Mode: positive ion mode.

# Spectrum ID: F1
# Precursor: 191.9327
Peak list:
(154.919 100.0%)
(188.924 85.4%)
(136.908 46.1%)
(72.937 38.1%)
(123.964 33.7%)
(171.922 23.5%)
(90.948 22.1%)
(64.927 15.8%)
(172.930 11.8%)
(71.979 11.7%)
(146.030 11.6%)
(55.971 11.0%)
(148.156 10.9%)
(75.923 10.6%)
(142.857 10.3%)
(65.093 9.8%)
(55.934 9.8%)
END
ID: Reads as inorganic or metal-containing ion. (p = 0.80). Elutes at 0.2 min.

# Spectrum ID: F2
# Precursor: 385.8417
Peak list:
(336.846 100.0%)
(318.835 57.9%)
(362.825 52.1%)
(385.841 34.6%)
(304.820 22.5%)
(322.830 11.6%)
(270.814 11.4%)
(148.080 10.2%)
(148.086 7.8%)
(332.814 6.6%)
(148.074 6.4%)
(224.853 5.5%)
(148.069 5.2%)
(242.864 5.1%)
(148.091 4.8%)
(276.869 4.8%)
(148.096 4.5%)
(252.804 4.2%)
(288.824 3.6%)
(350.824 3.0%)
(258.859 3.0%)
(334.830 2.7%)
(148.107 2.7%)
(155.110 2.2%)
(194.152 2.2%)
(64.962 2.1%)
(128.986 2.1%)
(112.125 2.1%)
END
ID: Reads as inorganic or metal-containing ion. (p = 0.80). Elutes at 0.2 min.

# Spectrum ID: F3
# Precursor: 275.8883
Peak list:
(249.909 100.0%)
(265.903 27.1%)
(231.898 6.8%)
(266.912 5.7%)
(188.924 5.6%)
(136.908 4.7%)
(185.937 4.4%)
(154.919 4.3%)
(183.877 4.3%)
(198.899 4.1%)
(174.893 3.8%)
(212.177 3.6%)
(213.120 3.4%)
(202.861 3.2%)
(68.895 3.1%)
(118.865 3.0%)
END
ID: Reads as inorganic or metal-containing ion. (p = 0.80). Elutes at 0.2 min.

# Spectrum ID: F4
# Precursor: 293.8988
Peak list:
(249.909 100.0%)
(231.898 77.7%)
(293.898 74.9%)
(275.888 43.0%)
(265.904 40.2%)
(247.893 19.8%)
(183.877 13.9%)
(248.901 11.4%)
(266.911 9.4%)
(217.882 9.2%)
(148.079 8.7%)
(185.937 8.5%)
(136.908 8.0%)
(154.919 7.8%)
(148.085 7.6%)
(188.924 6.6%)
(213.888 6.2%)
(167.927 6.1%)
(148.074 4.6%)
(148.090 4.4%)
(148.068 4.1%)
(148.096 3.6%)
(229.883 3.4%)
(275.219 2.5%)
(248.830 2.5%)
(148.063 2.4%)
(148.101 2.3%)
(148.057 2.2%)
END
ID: Reads as inorganic or metal-containing ion. (p = 0.80). Elutes at 0.2 min.

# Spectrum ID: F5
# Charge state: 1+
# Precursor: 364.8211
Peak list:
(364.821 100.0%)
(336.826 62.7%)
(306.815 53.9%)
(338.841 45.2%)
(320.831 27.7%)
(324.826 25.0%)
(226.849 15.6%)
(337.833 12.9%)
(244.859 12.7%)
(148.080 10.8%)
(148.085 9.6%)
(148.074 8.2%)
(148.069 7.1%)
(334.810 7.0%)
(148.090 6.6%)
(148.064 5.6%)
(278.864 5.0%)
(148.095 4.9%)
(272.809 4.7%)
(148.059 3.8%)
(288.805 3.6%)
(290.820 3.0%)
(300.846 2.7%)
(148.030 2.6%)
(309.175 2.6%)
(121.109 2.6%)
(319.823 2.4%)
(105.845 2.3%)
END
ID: Reads as inorganic or metal-containing ion. A better scan would help confirm this. (p = 0.78). Elutes at 0.2 min.

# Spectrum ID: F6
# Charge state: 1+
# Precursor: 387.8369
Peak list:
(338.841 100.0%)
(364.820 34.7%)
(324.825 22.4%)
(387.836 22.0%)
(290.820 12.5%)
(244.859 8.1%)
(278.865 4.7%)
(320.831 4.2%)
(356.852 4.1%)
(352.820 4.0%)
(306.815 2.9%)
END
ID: Reads as inorganic or metal-containing ion. (p = 0.80). Elutes at 0.1 min.

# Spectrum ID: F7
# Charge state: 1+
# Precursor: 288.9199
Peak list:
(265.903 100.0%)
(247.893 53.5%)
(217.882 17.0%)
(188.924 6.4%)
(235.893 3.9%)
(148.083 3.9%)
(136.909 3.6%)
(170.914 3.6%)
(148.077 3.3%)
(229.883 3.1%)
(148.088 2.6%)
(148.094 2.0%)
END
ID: Reads as inorganic or metal-containing ion. (p = 0.80). Elutes at 0.2 min.

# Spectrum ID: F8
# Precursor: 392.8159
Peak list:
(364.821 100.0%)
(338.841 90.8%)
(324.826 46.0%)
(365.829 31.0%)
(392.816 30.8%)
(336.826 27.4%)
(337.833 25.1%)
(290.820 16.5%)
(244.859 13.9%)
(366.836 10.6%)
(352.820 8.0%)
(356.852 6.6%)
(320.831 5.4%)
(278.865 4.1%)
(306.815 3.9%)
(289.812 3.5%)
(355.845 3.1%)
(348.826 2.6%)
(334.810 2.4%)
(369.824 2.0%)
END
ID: Reads as inorganic or metal-containing ion. (p = 0.80). Elutes at 0.2 min.

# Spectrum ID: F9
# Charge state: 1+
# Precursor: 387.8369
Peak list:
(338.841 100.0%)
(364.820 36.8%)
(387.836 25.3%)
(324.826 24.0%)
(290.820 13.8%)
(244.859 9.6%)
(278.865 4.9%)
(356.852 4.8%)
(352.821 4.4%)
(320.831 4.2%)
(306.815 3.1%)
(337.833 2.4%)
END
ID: Reads as inorganic or metal-containing ion. (p = 0.80). Elutes at 0.2 min.

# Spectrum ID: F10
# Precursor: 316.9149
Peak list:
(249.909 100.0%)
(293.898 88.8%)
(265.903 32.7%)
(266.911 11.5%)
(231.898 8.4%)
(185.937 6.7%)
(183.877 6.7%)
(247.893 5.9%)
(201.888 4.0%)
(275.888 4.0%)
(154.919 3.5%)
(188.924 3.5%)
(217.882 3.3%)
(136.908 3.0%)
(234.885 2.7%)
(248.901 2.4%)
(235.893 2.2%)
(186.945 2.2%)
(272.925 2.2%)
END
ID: Reads as inorganic or metal-containing ion. (p = 0.80). Elutes at 0.2 min.

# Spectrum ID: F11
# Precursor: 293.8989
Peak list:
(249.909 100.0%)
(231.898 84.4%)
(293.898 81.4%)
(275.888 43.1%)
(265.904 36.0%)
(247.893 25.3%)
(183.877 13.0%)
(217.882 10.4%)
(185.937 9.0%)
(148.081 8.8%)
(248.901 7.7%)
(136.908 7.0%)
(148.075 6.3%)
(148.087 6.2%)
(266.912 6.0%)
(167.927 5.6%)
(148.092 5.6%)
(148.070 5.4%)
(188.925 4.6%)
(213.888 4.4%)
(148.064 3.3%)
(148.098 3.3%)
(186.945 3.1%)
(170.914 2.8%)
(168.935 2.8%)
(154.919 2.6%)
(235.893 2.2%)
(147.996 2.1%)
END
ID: Reads as inorganic or metal-containing ion. (p = 0.80). Elutes at 0.2 min.

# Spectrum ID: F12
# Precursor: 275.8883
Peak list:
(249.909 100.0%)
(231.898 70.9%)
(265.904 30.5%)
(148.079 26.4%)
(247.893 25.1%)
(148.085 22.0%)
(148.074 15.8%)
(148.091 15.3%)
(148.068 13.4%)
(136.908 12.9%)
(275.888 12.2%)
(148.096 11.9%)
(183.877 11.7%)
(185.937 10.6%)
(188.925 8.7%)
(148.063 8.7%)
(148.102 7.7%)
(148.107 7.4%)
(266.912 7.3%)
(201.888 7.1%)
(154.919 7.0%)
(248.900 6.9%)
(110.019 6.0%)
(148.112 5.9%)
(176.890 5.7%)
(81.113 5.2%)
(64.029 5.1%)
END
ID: Reads as inorganic or metal-containing ion. (p = 0.80). Elutes at 0.2 min.

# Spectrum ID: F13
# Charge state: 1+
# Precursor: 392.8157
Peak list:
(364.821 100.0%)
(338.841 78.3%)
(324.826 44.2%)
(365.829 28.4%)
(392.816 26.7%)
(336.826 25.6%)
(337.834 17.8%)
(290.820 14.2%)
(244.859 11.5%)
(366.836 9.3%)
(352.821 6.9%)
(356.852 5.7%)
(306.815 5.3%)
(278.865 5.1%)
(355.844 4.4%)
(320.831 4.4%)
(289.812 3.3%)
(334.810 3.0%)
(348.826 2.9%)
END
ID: Reads as inorganic or metal-containing ion. (p = 0.80). Elutes at 0.2 min.

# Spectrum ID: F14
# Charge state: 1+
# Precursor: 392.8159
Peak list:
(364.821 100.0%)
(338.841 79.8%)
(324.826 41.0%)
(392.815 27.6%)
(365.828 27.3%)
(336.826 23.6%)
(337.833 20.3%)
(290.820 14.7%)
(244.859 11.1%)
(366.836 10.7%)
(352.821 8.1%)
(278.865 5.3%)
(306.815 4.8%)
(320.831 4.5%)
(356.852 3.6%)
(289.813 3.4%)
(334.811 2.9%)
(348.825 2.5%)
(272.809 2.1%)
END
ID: Reads as inorganic or metal-containing ion. (p = 0.80). Elutes at 0.2 min.

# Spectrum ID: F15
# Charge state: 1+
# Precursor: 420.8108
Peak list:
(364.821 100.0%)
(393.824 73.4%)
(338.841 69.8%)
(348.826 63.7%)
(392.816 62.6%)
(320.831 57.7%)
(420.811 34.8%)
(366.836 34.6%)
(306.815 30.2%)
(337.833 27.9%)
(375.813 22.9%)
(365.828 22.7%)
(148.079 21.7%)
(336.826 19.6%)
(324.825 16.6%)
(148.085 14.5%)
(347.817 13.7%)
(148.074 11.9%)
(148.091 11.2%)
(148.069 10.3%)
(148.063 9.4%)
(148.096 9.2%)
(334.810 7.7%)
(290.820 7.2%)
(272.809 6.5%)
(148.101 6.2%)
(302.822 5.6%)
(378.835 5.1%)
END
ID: Reads as inorganic or metal-containing ion. (p = 0.80). Elutes at 0.2 min.

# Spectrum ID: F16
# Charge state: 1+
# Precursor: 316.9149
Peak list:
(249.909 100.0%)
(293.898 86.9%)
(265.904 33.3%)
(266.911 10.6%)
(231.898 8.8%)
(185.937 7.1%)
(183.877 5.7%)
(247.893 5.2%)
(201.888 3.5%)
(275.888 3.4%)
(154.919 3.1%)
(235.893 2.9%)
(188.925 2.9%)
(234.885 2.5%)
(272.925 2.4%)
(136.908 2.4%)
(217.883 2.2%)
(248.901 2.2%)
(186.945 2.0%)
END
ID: Reads as inorganic or metal-containing ion. (p = 0.80). Elutes at 0.2 min.

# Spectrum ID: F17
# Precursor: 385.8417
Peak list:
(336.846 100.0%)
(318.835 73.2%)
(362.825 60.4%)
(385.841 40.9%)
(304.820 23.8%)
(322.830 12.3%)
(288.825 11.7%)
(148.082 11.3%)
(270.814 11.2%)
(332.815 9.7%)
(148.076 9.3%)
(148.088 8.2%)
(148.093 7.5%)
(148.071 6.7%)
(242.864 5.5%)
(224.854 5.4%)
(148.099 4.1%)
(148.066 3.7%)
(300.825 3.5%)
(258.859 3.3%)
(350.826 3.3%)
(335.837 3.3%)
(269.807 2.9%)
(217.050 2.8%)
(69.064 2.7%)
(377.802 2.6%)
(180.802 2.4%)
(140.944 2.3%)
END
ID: Reads as inorganic or metal-containing ion. (p = 0.80). Elutes at 0.2 min.

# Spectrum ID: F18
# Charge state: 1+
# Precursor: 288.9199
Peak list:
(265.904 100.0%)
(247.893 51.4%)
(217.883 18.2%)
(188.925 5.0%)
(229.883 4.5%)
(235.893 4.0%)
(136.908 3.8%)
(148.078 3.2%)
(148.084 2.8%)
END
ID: Reads as inorganic or metal-containing ion. (p = 0.80). Elutes at 0.1 min.

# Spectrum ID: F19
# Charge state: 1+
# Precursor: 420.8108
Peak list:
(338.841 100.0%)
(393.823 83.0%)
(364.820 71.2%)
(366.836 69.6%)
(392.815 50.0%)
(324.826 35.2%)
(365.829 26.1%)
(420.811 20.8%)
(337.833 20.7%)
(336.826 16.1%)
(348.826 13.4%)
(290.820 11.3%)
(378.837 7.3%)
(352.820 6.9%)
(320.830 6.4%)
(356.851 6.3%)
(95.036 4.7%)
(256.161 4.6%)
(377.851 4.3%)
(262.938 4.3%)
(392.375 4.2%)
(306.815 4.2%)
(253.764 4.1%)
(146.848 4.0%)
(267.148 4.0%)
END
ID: Reads as inorganic or metal-containing ion. (p = 0.80). Elutes at 0.2 min.

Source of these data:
Species: Escherichia coli
Acquired on: Orbitrap Fusion Lumos
Preparation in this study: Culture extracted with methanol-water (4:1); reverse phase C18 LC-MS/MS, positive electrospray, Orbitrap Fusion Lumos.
Treatment: untreated
Method: C18 reverse phase, positive ESI, Orbitrap Fusion Lumos
Genotype: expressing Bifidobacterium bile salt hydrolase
Strain: BL21(DE3)
Extract: methanol-water (4:1)
Bile acid set: unconjugated (CD)
Material: bacterial culture
Study: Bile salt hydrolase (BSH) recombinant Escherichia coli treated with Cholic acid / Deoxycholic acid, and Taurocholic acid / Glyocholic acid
